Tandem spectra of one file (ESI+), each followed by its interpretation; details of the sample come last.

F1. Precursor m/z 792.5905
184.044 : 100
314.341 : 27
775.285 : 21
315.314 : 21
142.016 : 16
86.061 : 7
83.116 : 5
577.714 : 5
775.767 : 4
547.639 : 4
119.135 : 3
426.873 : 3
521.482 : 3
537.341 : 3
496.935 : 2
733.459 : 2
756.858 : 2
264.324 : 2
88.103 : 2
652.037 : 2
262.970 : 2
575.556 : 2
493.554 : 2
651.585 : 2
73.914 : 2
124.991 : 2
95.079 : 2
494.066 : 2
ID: Ion formula probably C46H83NO7P+. It comes off at 2654 s.

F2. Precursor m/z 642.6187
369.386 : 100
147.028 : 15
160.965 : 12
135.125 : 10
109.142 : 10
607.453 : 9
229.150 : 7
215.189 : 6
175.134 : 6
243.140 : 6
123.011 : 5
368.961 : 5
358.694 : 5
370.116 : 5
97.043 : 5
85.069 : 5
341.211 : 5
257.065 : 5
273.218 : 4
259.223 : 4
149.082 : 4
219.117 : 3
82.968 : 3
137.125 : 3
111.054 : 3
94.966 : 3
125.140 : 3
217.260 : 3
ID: Ion formula probably C43H80NO2+. Much of the strong signal is not assigned to this ion. It comes off at 2654 s.

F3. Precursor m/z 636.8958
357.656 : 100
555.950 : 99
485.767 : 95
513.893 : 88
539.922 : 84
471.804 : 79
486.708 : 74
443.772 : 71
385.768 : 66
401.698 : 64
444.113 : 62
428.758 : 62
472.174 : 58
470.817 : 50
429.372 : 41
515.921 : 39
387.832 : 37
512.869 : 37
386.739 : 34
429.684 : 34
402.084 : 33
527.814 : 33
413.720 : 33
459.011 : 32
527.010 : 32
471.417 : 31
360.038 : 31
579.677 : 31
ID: Likely inorganic or metal-containing ion. Estimated probability 0.65. It comes off at 2654 s.

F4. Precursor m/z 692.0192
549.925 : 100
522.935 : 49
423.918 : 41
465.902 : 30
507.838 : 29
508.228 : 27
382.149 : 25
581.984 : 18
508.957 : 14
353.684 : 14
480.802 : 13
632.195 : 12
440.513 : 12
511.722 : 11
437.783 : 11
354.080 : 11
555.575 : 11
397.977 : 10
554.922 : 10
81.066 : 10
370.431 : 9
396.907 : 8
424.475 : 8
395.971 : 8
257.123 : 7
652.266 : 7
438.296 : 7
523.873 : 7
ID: Likely inorganic or metal-containing ion. Estimated probability 0.65. It comes off at 2655 s.

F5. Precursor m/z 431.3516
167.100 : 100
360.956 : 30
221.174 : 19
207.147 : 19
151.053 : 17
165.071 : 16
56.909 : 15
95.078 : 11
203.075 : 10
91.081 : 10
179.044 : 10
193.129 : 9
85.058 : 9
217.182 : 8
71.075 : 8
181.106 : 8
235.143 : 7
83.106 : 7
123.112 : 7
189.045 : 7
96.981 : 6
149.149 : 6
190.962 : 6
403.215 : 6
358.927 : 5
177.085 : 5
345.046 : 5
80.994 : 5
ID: The ion is C28H47O3+. This scan alone may not settle the call. Much of the strong signal is not assigned to this ion. It comes off at 2656 s.

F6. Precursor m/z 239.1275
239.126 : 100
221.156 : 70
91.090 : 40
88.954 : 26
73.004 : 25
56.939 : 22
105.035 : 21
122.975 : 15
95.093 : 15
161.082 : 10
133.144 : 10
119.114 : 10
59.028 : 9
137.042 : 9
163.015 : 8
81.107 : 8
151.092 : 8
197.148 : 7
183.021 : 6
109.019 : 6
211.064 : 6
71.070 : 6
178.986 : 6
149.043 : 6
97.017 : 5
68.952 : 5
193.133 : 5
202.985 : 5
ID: Formula: undetermined. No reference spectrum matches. It comes off at 2655 s.

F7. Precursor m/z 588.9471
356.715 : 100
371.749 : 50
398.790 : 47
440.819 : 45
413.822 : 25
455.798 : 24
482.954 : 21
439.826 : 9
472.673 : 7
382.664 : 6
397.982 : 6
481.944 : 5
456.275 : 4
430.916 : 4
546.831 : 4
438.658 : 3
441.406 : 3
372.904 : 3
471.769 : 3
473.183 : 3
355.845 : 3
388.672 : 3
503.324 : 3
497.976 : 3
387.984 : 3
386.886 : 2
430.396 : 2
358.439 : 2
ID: Likely inorganic or metal-containing ion. Estimated probability 0.65. It comes off at 2656 s.

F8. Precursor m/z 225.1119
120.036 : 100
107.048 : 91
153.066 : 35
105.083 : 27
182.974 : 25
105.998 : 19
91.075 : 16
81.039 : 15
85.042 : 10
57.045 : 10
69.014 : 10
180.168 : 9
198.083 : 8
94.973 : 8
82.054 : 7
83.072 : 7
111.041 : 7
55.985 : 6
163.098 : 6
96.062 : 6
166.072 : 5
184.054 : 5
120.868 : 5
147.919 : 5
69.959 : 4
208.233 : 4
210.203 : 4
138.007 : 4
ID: The ion is C12H17O4+. This scan alone may not settle the call. Much of the strong signal is not assigned to this ion. It comes off at 2655 s.

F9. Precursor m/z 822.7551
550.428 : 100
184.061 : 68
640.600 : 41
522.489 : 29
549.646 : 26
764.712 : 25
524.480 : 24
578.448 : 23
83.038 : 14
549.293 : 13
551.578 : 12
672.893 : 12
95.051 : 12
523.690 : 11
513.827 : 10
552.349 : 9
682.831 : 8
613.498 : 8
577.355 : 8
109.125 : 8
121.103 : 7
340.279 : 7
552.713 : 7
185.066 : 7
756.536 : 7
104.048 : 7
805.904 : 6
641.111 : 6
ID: Ion formula probably C51H100NO6+. It comes off at 2654 s.

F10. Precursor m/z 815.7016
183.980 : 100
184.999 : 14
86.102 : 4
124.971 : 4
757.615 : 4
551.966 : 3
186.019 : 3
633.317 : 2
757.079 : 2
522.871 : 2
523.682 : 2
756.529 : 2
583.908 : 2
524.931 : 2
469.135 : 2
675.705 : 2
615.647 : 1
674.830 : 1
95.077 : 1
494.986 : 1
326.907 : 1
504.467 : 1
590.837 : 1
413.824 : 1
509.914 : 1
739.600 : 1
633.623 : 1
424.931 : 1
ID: Ion formula probably C47H96N2O6P+. It comes off at 2654 s.

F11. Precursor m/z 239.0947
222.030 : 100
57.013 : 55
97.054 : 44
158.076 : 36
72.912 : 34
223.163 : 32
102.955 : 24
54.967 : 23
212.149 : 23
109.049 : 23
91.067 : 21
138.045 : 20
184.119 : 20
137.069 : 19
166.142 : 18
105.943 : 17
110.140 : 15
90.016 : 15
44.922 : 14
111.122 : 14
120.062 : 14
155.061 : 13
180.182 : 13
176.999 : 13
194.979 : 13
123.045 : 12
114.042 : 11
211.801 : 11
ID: Formula: undetermined. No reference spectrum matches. It comes off at 2654 s.

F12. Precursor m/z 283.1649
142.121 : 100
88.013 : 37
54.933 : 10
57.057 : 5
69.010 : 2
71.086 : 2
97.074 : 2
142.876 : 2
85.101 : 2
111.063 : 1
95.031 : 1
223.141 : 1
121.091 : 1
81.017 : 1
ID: Ion formula probably C14H23N2O4+. This scan alone may not settle the call. Much of the strong signal is not assigned to this ion. It comes off at 2655 s.

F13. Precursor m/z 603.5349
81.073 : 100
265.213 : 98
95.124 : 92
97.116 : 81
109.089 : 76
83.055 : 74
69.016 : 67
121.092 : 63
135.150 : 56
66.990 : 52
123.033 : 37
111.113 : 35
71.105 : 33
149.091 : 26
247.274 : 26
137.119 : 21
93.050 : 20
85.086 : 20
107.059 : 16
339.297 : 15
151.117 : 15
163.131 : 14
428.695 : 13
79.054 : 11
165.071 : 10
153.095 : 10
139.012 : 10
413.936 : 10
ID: Ion formula probably C39H71O4+. Much of the strong signal is not assigned to this ion. It comes off at 2656 s.

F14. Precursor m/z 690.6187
369.373 : 100 = C24H49O2+
161.098 : 14
184.131 : 11
147.116 : 10 = C11H15+
109.089 : 9
135.054 : 7
548.980 : 6
243.258 : 5
95.084 : 5
203.138 : 5
383.272 : 5
233.206 : 5
81.001 : 5
121.007 : 4
175.150 : 4
257.205 : 4
217.148 : 3
219.093 : 3
97.085 : 3
592.568 : 3
102.113 : 3
83.060 : 3
423.164 : 3
189.044 : 3
201.123 : 3
165.124 : 2
205.177 : 2
511.031 : 2
ID: Probably CE 20:4, C47H76O2, as [M+NH4]+. Estimated probability 0.74. It comes off at 2654 s.

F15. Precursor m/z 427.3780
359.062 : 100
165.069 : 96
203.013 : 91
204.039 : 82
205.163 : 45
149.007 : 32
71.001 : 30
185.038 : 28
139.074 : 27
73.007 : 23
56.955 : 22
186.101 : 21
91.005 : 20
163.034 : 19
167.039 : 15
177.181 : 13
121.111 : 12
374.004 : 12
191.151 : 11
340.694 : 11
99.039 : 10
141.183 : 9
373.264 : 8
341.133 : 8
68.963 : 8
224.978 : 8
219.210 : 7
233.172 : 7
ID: Ion formula probably C26H51O4+. Much of the strong signal is not assigned to this ion. It comes off at 2654 s.

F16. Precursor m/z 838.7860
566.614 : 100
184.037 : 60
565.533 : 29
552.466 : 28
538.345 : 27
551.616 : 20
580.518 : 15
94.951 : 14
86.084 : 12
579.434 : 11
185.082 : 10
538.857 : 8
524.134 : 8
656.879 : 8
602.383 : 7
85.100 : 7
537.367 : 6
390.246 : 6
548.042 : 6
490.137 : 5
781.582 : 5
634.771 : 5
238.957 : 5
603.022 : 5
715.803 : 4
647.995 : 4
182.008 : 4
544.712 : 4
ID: Ion formula probably C52H104NO6+. Much of the strong signal is not assigned to this ion. It comes off at 2656 s.

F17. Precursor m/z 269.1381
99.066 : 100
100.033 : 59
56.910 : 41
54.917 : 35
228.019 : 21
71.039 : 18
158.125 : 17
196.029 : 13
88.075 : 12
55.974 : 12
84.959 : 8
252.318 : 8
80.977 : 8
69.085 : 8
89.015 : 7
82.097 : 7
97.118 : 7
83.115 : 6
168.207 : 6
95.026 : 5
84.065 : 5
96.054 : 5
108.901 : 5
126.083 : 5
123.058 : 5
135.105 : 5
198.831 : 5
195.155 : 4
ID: Formula: undetermined. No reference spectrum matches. It comes off at 2654 s.

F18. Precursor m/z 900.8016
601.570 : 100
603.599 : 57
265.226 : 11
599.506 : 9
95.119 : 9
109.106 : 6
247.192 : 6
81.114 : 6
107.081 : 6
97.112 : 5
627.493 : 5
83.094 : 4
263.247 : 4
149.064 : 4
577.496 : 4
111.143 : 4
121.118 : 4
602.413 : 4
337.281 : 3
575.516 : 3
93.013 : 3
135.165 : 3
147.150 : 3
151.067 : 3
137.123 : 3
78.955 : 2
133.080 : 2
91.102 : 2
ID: Ion formula probably C57H106NO6+. Much of the strong signal is not assigned to this ion. It comes off at 2653 s.

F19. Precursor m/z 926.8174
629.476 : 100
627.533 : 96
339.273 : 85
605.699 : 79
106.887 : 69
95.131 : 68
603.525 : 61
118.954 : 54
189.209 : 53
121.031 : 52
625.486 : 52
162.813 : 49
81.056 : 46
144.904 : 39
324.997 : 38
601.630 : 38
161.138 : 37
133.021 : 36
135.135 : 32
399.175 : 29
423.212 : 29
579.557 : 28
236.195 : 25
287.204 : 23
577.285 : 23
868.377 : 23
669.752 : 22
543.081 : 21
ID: The ion is C59H108NO6+. Much of the strong signal is not assigned to this ion. It comes off at 2654 s.

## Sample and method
Species: Homo sapiens
MS platform: Orbitrap Eclipse
Method: MS/MS in quadrupole linear ion trap
Material: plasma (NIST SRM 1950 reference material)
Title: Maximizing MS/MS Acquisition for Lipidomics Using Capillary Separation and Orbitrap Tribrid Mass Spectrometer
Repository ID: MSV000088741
